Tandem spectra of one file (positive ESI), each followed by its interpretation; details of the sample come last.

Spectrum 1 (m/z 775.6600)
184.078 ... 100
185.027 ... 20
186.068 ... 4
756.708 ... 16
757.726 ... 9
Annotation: Tentative composition C44H90N2O6P+. The selected precursor is its M+2 isotope peak. RT 22.7 min.

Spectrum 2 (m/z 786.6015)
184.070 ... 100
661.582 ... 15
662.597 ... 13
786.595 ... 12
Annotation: Composition C44H85NO8P+; not identified further. RT 21.7 min.

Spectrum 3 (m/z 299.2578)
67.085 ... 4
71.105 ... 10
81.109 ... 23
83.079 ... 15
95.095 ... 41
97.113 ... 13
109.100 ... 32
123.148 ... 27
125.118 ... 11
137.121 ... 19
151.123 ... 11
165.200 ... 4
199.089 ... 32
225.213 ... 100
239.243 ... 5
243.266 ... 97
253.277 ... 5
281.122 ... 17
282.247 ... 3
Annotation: Composition C18H35O3+; not identified further. A better scan would help confirm this. RT 22.7 min.

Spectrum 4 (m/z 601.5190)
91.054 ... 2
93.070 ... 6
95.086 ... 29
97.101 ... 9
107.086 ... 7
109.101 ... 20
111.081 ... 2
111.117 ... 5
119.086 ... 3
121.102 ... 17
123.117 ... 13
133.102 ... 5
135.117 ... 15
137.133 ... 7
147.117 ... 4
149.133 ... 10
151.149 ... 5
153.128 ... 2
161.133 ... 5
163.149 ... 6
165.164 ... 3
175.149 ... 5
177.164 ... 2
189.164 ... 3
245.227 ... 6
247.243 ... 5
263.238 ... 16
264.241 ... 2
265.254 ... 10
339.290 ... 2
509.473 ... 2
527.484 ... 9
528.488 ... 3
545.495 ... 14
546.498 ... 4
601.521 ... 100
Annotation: Tentative composition C39H69O4+. RT 22.5 min.
Annotated peaks: 91.054 = C7H7+; 93.070 = C7H9+; 95.086 = C7H11+; 97.101 = C7H13+; 107.086 = C8H11+; 109.101 = C8H13+; 111.081 = C7H11O+; 111.117 = C8H15+; 119.086 = C9H11+; 121.102 = C9H13+; 123.117 = C9H15+; 133.102 = C10H13+; 135.117 = C10H15+; 137.133 = C10H17+; 147.117 = C11H15+; 149.133 = C11H17+; 151.149 = C11H19+; 153.128 = C10H17O+; 161.133 = C12H17+; 163.149 = C12H19+; 165.164 = C12H21+; 175.149 = C13H19+; 177.164 = C13H21+; 189.164 = C14H21+; 245.227 = C18H29+; 247.243 = C18H31+; 263.238 = C18H31O+; 265.254 = C18H33O+; 339.290 = C21H39O3+; 509.473 = C36H61O+ (loss of C3H8O3); 527.484 = C36H63O2+ (loss of C3H6O2); 545.495 = C36H65O3+ (loss of C3H4O); 601.521 = C39H69O4+ precursor

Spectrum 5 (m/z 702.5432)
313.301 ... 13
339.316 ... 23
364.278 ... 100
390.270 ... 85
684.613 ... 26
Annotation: Composition C39H77NO7P+; not identified further. Class: Glycerophospholipids. A better scan would help confirm this. RT 21.7 min.

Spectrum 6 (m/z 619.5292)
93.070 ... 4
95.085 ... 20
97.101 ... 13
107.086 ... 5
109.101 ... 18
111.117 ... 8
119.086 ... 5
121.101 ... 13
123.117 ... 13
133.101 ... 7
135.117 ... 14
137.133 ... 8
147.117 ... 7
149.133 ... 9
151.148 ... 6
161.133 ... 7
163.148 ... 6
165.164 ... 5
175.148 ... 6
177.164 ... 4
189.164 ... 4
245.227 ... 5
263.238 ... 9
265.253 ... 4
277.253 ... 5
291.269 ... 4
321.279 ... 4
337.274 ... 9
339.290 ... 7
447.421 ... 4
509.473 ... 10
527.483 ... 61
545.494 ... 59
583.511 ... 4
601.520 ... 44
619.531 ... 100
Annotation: Ion C39H71O5+, likely [M+H]+ of C39H70O5; structure open. RT 22.5 min.
Annotated peaks: 93.070 = C7H9+; 95.085 = C7H11+; 97.101 = C7H13+; 107.086 = C8H11+; 109.101 = C8H13+; 111.117 = C8H15+; 119.086 = C9H11+; 121.101 = C9H13+; 123.117 = C9H15+; 133.101 = C10H13+; 135.117 = C10H15+; 137.133 = C10H17+; 147.117 = C11H15+; 149.133 = C11H17+; 151.148 = C11H19+; 161.133 = C12H17+; 163.148 = C12H19+; 165.164 = C12H21+; 175.148 = C13H19+; 177.164 = C13H21+; 189.164 = C14H21+; 245.227 = C18H29+; 263.238 = C18H31O+; 265.253 = C18H33O+; 277.253 = C19H33O+; 291.269 = C20H35O+; 321.279 = C21H37O2+; 337.274 = C21H37O3+; 339.290 = C21H39O3+; 447.421 = C30H55O2+ (loss of C9H16O3); 509.473 = C36H61O+ (loss of C3H10O4); 527.483 = C36H63O2+ (loss of C3H8O3); 545.494 = C36H65O3+ (loss of C3H6O2); 583.511 = C39H67O3+ (loss of 2 H2O); 601.520 = C39H69O4+ (loss of H2O); 619.531 = C39H71O5+ precursor

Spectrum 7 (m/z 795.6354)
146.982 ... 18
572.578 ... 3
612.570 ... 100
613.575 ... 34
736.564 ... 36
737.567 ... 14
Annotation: Ion C44H89N2NaO6P+, likely [M+Na]+ of C44H89N2O6P; structure open. Class: Sphingolipids. RT 22.7 min.
Annotated peaks: 146.982 = C2H5NaO4P+; 736.564 = C41H80NNaO6P+ (loss of C3H9N)

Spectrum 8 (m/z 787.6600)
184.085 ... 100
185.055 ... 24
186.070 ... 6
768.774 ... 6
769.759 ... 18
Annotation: Tentatively the lipid SM 40:2;O2 (C45H89N2O6P, [M+H]+). The selected precursor is its M+2 isotope peak. RT 22.3 min.

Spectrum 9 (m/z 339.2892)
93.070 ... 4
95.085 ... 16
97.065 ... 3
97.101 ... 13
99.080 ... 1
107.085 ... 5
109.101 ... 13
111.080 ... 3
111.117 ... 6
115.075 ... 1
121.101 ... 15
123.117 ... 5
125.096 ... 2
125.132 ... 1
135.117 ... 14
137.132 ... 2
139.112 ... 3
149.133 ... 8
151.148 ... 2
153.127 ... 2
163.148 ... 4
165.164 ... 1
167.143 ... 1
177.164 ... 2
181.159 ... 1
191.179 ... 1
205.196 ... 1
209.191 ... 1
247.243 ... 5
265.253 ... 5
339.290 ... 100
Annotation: Ion C21H39O3+, likely [M+H-H2O]+ of C21H40O4; structure open. RT 22.5 min.
Annotated peaks: 93.070 = C7H9+; 95.085 = C7H11+; 97.065 = C6H9O+; 97.101 = C7H13+; 99.080 = C6H11O+; 107.085 = C8H11+; 109.101 = C8H13+; 111.080 = C7H11O+; 111.117 = C8H15+; 121.101 = C9H13+; 123.117 = C9H15+; 125.096 = C8H13O+; 125.132 = C9H17+; 135.117 = C10H15+; 137.132 = C10H17+; 139.112 = C9H15O+; 149.133 = C11H17+ (loss of C10H22O3); 151.148 = C11H19+ (loss of C10H20O3); 153.127 = C10H17O+ (loss of C11H22O2); 163.148 = C12H19+ (loss of C9H20O3); 165.164 = C12H21+ (loss of C9H18O3); 167.143 = C11H19O+ (loss of C10H20O2); 177.164 = C13H21+ (loss of C8H18O3); 181.159 = C12H21O+ (loss of C9H18O2); 191.179 = C14H23+ (loss of C7H16O3); 205.196 = C15H25+ (loss of C6H14O3); 247.243 = C18H31+ (loss of C3H8O3); 265.253 = C18H33O+ (loss of C3H6O2); 339.290 = C21H39O3+ precursor

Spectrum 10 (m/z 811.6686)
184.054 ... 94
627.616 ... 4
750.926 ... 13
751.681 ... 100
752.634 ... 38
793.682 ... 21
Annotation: Tentative composition C47H92N2O6P+. A better scan would help confirm this. RT 22.5 min.

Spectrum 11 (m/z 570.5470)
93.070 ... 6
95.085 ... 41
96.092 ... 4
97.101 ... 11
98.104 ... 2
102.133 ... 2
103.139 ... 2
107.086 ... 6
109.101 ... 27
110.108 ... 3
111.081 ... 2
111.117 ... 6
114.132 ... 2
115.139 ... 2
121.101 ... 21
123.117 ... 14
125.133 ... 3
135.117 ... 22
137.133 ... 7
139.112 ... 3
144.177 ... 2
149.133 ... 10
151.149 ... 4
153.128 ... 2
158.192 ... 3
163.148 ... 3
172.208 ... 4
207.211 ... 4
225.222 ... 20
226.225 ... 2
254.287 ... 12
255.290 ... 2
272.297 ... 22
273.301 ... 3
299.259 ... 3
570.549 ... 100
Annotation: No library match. Ranked ion formulas (unconfirmed): C35H72NO4+ 0.54. Assuming C35H72NO4+: fragment formulas: 299.259 C18H35O3+, 225.222 C15H29O+, 207.211 C15H27+, 163.148 C12H19+, 153.128 C10H17O+, 151.149 C11H19+, 149.133 C11H17+, 139.112 C9H15O+, 137.133 C10H17+, 135.117 C10H15+, 125.133 C9H17+, 123.117 C9H15+, 121.101 C9H13+, 111.117 C8H15+, 111.081 C7H11O+, 109.101 C8H13+, 107.086 C8H11+, 97.101 C7H13+, 95.085 C7H11+, 93.070 C7H9+. RT 22.7 min.

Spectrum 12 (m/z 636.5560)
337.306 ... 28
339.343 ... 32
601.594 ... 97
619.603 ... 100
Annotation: Likely inorganic or metal-containing ion. RT 22.5 min.

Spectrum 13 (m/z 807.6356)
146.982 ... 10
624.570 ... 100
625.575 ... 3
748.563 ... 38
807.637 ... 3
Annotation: Tentatively the lipid SM 40:2;O2 (C45H89N2O6P, [M+Na]+). RT 22.3 min.
Annotated peaks: 146.982 = C2H5NaO4P+; 748.563 = C42H80NNaO6P+ (loss of C3H9N); 807.637 = C45H89N2NaO6P+ precursor

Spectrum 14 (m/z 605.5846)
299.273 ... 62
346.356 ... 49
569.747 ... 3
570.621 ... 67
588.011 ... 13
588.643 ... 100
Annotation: Likely inorganic or metal-containing ion. A better scan would help confirm this. RT 22.7 min.

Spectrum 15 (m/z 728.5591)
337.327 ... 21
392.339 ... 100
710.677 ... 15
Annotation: Tentative composition C41H79NO7P+. A better scan would help confirm this. RT 22.1 min.

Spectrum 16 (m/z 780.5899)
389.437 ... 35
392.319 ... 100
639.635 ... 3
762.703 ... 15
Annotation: Tentative composition C45H83NO7P+. A better scan would help confirm this. RT 22.8 min.

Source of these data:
Species: Homo sapiens
MS platform: LTQ Velos ETD
Run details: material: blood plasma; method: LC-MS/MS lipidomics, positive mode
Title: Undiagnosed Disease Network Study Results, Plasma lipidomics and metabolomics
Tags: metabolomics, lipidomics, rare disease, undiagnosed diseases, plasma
